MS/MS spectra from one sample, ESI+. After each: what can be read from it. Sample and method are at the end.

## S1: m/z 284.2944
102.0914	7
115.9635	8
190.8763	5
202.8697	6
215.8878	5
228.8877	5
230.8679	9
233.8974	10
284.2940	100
Best ion formula, uncertain: C18H38NO+. tR 427 s.

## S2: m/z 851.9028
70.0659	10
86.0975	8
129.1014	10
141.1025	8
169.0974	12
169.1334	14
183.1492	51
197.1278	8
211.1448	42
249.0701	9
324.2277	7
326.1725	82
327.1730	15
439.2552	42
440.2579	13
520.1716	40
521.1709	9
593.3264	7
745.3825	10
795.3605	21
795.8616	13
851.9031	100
Fragments with one fitting formula: 169.0974 C8H13N2O2+, 141.1025 C7H13N2O+, 70.0659 C4H8N+. tR 157 s.

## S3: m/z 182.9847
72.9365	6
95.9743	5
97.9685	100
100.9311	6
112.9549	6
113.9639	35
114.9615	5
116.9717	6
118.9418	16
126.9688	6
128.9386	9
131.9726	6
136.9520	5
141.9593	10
Reads as inorganic or metal-containing ion. tR 21 s.

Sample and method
Sample: a blank or control run
